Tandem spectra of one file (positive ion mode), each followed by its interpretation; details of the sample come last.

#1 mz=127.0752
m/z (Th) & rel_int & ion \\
81.0700 & 76 & C6H9+ (loss of CH2O2) \\
82.0651 & 77 &  \\
83.0492 & 514 & C5H7O+ (loss of C2H4O) \\
84.9597 & 93 &  \\
85.9632 & 48 &  \\
99.0918 & 46 &  \\
109.0647 & 36 & C7H9O+ (loss of H2O) \\
109.1013 & 32 &  \\
127.0753 & 999 & C7H11O2+ precursor \\
What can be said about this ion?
Ion formula probably C7H11O2+. tR 2.5 min.

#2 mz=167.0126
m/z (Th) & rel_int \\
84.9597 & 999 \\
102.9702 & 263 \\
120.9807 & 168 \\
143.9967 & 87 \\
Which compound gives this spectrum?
Reads as inorganic or metal-containing ion. tR 2.8 min.

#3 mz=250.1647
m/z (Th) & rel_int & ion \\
83.0492 & 120 & C5H7O+ \\
101.0597 & 56 & C5H9O2+ \\
127.0752 & 999 & C7H11O2+ \\
205.1341 & 59 &  \\
208.1452 & 50 &  \\
218.1167 & 51 &  \\
232.1317 & 95 &  \\
233.1282 & 78 &  \\
What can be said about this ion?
Ion C11H24NO5+, likely [M+NH4]+ of C11H20O5; structure open. tR 2.5 min.
Chance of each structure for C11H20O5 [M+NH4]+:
  0.18 2-[2-(2-hydroxyethoxy)ethoxy]ethyl 3-methylbut-2-enoate, CC(C)=CC(=O)OCCOCCOCCO
  0.11 2-[2-(2-hydroxyethoxy)ethoxy]ethyl 2-methylbut-2-enoate, CC=C(C)C(=O)OCCOCCOCCO
  0.71 none of these

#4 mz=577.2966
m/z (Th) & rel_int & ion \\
84.0806 & 58 & C5H10N+ \\
86.0598 & 88 & C4H8NO+ \\
86.0964 & 337 & C5H12N+ \\
110.0713 & 182 & C5H8N3+ \\
115.0863 & 91 & C5H11N2O+ \\
116.0705 & 91 & C5H10NO2+ \\
120.0808 & 227 & C8H10N+ \\
127.0865 & 57 & C6H11N2O+ \\
129.1021 & 78 & C6H13N2O+ \\
136.0758 & 193 & C8H10NO+ \\
137.0794 & 26 &  \\
155.0813 & 54 & C7H11N2O2+ \\
156.0764 & 127 & C6H10N3O2+ \\
171.0763 & 52 & C7H11N2O3+ \\
233.1288 & 112 &  \\
234.1316 & 49 &  \\
244.1292 & 59 &  \\
350.1820 & 29 &  \\
361.1857 & 31 &  \\
393.1735 & 26 &  \\
464.2111 & 287 &  \\
577.2958 & 999 & C25H42N6NaO8+ precursor \\
Identity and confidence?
Ion formula probably C25H42N6NaO8+. Another ion of the same compound would help confirm this. tR 2.6 min.

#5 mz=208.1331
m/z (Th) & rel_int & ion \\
84.9597 & 171 &  \\
91.0542 & 51 & C7H7+ \\
102.9701 & 38 &  \\
105.0697 & 40 & C8H9+ \\
117.0698 & 44 & C9H9+ (loss of C3H9NO2) \\
119.0852 & 53 & C9H11+ (loss of C3H7NO2) \\
133.0644 & 33 & C9H9O+ (loss of C3H9NO) \\
135.0804 & 44 & C9H11O+ (loss of C3H7NO) \\
143.9966 & 85 &  \\
145.0647 & 60 & C10H9O+ (loss of C2H9NO) \\
145.1010 & 80 & C11H13+ (loss of CH5NO2) \\
147.0802 & 177 & C10H11O+ (loss of C2H7NO) \\
148.0756 & 40 &  \\
155.0859 & 35 & C12H11+ (loss of 2 H2O + NH3) \\
161.0960 & 130 & C11H13O+ (loss of CH5NO) \\
162.0913 & 97 & C10H12NO+ (loss of C2H6O) \\
173.0960 & 799 & C12H13O+ (loss of H2O + NH3) \\
180.1365 & 34 &  \\
190.0859 & 68 &  \\
190.1221 & 87 & C12H16NO+ (loss of H2O) \\
208.1326 & 999 & C12H18NO2+ precursor \\
Annotation?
Ion C12H18NO2+, likely [M+NH4]+ of C12H14O2; structure open. tR 2.5 min.

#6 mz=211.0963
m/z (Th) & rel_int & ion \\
105.0335 & 550 & C7H5O+ benzoyl \\
149.0596 & 999 & C9H9O2+ (*CCOC(=O)c1ccccc1) \\
Annotation?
Likely 2-(2-Hydroxyethoxy)ethyl benzoate, O=C(OCCOCCO)c1ccccc1 (C11H14O4, [M+H]+). Likely class: Benzene and substituted derivatives. tR 2.7 min.
Chance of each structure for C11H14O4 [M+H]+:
  0.75 2-(2-Hydroxyethoxy)ethyl benzoate, O=C(OCCOCCO)c1ccccc1
  0.25 none of these

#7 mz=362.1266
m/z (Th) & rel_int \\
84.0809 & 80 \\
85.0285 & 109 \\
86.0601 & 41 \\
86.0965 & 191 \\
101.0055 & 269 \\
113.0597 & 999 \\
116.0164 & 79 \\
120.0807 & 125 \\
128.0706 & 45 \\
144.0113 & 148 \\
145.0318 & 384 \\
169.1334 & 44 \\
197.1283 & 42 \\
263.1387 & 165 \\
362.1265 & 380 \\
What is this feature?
Fragments with one fitting formula: 120.0807 C8H10N+, 113.0597 C6H9O2+, 86.0965 C5H12N+, 85.0285 C4H5O2+, 84.0809 C5H10N+. Often a marker: 86.0965 (leucine or isoleucine immonium); isomers are possible. No formula scored well. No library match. tR 2.3 min.

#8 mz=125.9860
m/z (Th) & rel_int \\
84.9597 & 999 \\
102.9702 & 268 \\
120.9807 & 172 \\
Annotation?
Likely calcium adduct ion: CaC3H4NO2+. tR 2.8 min.

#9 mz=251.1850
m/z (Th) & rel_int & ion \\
99.0807 & 47 & C6H11O+ \\
115.0753 & 68 & C6H11O2+ \\
117.0909 & 999 & C6H13O2+ \\
149.0233 & 487 &  \\
152.1074 & 63 &  \\
175.1330 & 140 & C9H19O3+ (loss of C3H8O2) \\
193.0492 & 153 &  \\
205.1336 & 40 &  \\
233.1283 & 86 &  \\
233.1659 & 62 &  \\
234.1486 & 43 &  \\
Annotation?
Ion C12H27O5+, likely [M+H]+ of C12H26O5; structure open. tR 2.3 min.

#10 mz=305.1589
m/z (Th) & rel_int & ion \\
81.0699 & 126 & C6H9+ \\
89.0597 & 209 & C4H9O2+ \\
109.0648 & 197 & C7H9O+ \\
113.0596 & 666 & C6H9O2+ \\
120.0807 & 43 &  \\
127.0752 & 269 & C7H11O2+ \\
133.0858 & 71 & C6H13O3+ \\
151.0962 & 64 & C6H15O4+ \\
153.0910 & 121 & C9H13O2+ \\
161.0710 & 43 &  \\
181.0857 & 416 &  \\
189.0662 & 46 &  \\
199.0963 & 999 & C10H15O4+ \\
243.1227 & 47 & C12H19O5+ (loss of C2H6O2) \\
287.0997 & 161 &  \\
287.1484 & 627 & C14H23O6+ (loss of H2O) \\
305.1587 & 58 & C14H25O7+ precursor \\
What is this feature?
Ion C14H25O7+, likely [M+H]+ of C14H24O7; structure open. tR 2.5 min.

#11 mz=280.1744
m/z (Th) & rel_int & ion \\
113.0596 & 999 & C6H9O2+ \\
149.0834 & 48 &  \\
150.0912 & 64 & C9H12NO+ \\
194.1174 & 233 & C11H16NO2+ (loss of CH10O4) \\
262.1431 & 58 &  \\
Which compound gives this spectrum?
Ion formula probably C12H26NO6+. tR 2.5 min.

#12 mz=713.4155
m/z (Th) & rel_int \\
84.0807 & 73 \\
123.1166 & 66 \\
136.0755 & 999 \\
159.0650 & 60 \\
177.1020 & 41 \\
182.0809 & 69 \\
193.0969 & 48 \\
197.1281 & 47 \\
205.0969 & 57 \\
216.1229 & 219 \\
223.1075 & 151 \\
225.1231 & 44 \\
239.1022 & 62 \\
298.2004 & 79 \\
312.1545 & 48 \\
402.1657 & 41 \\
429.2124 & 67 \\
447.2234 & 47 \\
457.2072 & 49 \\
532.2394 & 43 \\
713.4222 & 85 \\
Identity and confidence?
Fragments with one fitting formula: 123.1166 C9H15+, 84.0807 C5H10N+. No formula scored well. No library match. tR 2.4 min.

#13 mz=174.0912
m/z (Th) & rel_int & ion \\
86.0963 & 9 &  \\
90.0371 & 11 &  \\
91.0541 & 21 & C7H7+ (loss of C4H5NO) \\
96.0443 & 10 & C5H6NO+ (loss of C6H6) \\
105.0334 & 9 & C7H5O+ (loss of C4H7N) \\
118.0490 & 21 &  \\
118.0683 & 104 &  \\
118.0860 & 46 &  \\
129.0697 & 121 & C10H9+ (loss of CH3NO) \\
131.0729 & 26 &  \\
131.0853 & 86 & C10H11+ (loss of HNCO) \\
132.0814 & 53 & C9H10N+ (loss of C2H2O) \\
146.0961 & 28 & C10H12N+ (loss of CO) \\
156.0810 & 14 & C11H10N+ (loss of H2O) \\
157.0648 & 20 & C11H9O+ (loss of NH3) \\
159.0676 & 18 & C10H9NO+• \\
174.0911 & 999 & C11H12NO+ precursor \\
What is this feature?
Ion C11H12NO+, likely [M+H]+ of C11H11NO; structure open. tR 2.8 min.

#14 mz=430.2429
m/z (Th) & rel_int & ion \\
81.0699 & 76 & C6H9+ \\
84.0807 & 62 & C5H10N+ tetrahydropyridinium (piperidine type) \\
99.0439 & 58 & C5H7O2+ \\
102.0912 & 73 & C5H12NO+ \\
115.0388 & 106 & C5H7O3+ (*C(=O)CCC(=O)OC) \\
123.1166 & 242 & C9H15+ \\
159.0650 & 260 & C7H11O4+ (*CCOC(=O)CCC(=O)OC) \\
176.0914 & 43 & C7H14NO4+ \\
216.1228 & 999 & C10H18NO4+ \\
242.1382 & 43 & C12H20NO4+ \\
430.2429 & 343 & C21H36NO8+ precursor \\
What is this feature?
Likely COC(=O)CCC(=O)OCCN1C(C)(C)CC(OC(=O)CCC(=O)OC)CC1(C)C (C21H35NO8, [M+H]+). Likely class: Carboxylic acids and derivatives. tR 2.4 min.
Chance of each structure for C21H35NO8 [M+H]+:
  0.78 COC(=O)CCC(=O)OCCN1C(C)(C)CC(OC(=O)CCC(=O)OC)CC1(C)C
  0.22 none of these

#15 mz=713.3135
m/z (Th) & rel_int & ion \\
84.0807 & 40 & C5H10N+ \\
136.0754 & 999 & C8H10NO+ \\
182.0809 & 67 & C9H12NO3+ \\
193.0968 & 47 & C10H13N2O2+ \\
197.1281 & 45 & C10H17N2O2+ \\
205.0968 & 59 & C11H13N2O2+ \\
216.1228 & 137 & C10H18NO4+ \\
223.1074 & 149 & C11H15N2O3+ \\
225.1229 & 40 & C11H17N2O3+ \\
239.1022 & 61 & C11H15N2O4+ \\
298.2003 & 43 & C16H28NO4+ \\
312.1543 & 44 & C14H22N3O5+ \\
429.2125 & 55 &  \\
Identity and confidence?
Ion C34H45N6O11+, likely [M+H]+ of C34H44N6O11; structure open. tR 2.4 min.
Chance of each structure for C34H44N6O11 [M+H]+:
  0.14 CC(C)CC(NC(=O)C1CCC(=O)N1)C(=O)NC(CO)C(=O)NC(Cc1ccc(O)cc1)C(=O)NCC(=O)NC(Cc1ccc(O)cc1)C(=O)O (in silico)
  0.04 CCC(C)C(NC(=O)C1CCC(=O)N1)C(=O)NC(CO)C(=O)NC(Cc1ccc(O)cc1)C(=O)NCC(=O)NC(Cc1ccc(O)cc1)C(=O)O (in silico)
  0.82 none of these

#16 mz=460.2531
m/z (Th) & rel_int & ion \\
81.0700 & 52 & C6H9+ \\
84.0809 & 64 & C5H10N+ \\
102.0913 & 999 & C5H12NO+ \\
123.1167 & 158 & C9H15+ \\
128.1069 & 48 & C7H14NO+ \\
159.0650 & 44 & C7H11O4+ \\
460.2551 & 411 & C22H38NO9+ precursor \\
Which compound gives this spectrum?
Ion formula probably C22H38NO9+. A better scan would help confirm this. tR 2.3 min.
Chance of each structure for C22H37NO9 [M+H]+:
  0.11 COC(=O)CCC(=O)OCCOC(=O)CCC(=O)OCCN1C(C)(C)CC(O)CC1(C)C (in silico)
  0.89 none of these

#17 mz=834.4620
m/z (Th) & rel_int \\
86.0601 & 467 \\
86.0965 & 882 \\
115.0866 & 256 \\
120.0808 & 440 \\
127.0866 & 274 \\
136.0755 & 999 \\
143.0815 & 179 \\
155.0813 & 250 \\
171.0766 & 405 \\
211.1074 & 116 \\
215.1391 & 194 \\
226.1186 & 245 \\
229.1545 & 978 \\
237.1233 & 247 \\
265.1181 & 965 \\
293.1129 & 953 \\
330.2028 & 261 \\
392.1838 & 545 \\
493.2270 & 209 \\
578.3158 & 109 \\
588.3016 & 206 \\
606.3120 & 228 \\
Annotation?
Fragments with one fitting formula: 143.0815 C6H11N2O2+, 127.0866 C6H11N2O+, 120.0808 C8H10N+, 115.0866 C5H11N2O+, 86.0965 C5H12N+, 86.0601 C4H8NO+. Often a marker: 120.0808 (phenylalanine immonium), 86.0965 (leucine or isoleucine immonium); isomers are possible. No formula scored well. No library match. tR 2.7 min.

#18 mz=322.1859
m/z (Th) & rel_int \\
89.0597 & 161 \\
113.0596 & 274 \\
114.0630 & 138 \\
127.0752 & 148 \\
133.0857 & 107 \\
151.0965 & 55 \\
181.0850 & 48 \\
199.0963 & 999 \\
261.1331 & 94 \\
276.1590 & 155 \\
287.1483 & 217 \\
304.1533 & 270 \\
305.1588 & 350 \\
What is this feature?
Ion C14H28NO7+, likely [M+NH4]+ of C14H24O7; structure open. tR 2.5 min.

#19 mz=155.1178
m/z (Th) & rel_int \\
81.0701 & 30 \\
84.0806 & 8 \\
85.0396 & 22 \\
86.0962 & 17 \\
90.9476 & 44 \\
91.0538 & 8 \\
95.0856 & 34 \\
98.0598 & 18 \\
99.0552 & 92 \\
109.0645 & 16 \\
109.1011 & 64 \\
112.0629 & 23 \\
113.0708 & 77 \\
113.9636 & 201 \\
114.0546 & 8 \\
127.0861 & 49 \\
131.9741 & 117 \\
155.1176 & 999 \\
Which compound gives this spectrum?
Ion formula probably C8H15N2O+. Another ion of the same compound would help confirm this. tR 2.5 min.

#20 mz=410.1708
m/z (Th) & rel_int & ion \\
91.0542 & 67 & C7H7+ \\
115.0866 & 49 & C5H11N2O+ \\
120.0807 & 999 & C8H10N+ \\
130.0651 & 137 & C9H8N+ \\
136.0756 & 40 & C8H10NO+ \\
157.0759 & 62 & C10H9N2+ \\
166.0862 & 355 & C9H12NO2+ \\
175.0865 & 179 & C10H11N2O+ \\
203.0813 & 494 & C11H11N2O2+ \\
245.0919 & 768 & C13H13N2O3+ \\
Identity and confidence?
Ion C22H24N3O5+, likely [M+H]+ of C22H23N3O5; structure open. Likely class: Carboxylic acids and derivatives. tR 2.8 min.
Chance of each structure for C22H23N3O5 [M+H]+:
  0.17 O=C(CC1NC(=O)C(Cc2ccccc2)NC1=O)NC(Cc1ccccc1)C(=O)O (in silico)
  0.83 none of these

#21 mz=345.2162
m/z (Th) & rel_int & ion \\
84.0444 & 44 & C4H6NO+ \\
84.0808 & 136 & C5H10N+ \\
86.0965 & 153 & C5H12N+ \\
98.0964 & 52 & C6H12N+ \\
115.0863 & 40 & C5H11N2O+ \\
116.0703 & 87 & C5H10NO2+ \\
120.0808 & 75 & C8H10N+ \\
121.0887 & 128 & C8H11N+• \\
129.1022 & 47 & C6H13N2O+ \\
131.0730 & 59 &  \\
146.0964 & 434 & C10H12N+ \\
164.1070 & 999 & C10H14NO+ \\
207.1130 & 45 & C11H15N2O2+ \\
299.1442 & 71 &  \\
327.1390 & 88 &  \\
345.2206 & 150 & C20H29N2O3+ precursor \\
Identity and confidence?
Ion formula probably C20H29N2O3+. tR 2.4 min.

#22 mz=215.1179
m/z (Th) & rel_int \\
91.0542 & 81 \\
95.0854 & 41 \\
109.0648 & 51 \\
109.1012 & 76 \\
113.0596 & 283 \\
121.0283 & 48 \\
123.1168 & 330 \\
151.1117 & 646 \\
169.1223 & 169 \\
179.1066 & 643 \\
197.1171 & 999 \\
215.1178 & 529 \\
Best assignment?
Ion formula probably C13H15N2O+. A better scan would help confirm this. Much of the strong signal is not assigned to this ion. tR 2.7 min.

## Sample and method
Sample origin: Homo sapiens
Mass spectrometer: Q Exactive
Clinical group: no disease reported
Extract: methanol-water (1:1)
Material: tooth powder
Method: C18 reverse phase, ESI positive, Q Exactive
Title: phase2 1000 teeth
